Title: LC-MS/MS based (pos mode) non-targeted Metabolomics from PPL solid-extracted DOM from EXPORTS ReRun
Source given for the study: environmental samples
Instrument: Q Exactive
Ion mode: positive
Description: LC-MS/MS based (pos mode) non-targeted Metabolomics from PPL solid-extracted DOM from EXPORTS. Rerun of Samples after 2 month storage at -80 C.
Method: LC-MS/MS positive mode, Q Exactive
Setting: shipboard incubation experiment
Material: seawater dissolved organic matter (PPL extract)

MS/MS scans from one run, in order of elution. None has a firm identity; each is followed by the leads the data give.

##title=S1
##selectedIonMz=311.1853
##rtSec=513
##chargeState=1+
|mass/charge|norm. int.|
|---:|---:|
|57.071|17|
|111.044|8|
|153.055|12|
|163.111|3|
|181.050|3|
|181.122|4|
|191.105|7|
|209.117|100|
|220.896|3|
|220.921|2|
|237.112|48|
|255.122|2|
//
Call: Ion C17H27O5+, likely [M+H]+ of C17H26O5; structure open.
Peaks: 57.071 C4H9+; 111.044 C6H7O2+; 153.055 C8H9O3+; 209.117 C12H17O3+; 237.112 C13H17O4+

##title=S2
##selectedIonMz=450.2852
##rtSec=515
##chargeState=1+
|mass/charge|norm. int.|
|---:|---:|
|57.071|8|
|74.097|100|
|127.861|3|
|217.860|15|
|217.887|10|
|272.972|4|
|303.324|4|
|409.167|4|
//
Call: Best ion formula, uncertain: C25H40NO6+. A better scan would help confirm this.
Peaks: 57.071 C4H9+; 74.097 C4H12N+

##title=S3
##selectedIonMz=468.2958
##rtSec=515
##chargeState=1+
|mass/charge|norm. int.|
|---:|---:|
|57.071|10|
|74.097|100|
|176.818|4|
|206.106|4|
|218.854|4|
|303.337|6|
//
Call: Best ion formula, uncertain: C25H42NO7+. Another ion of the same compound would help confirm this.
Peaks: 57.071 C4H9+; 74.097 C4H12N+
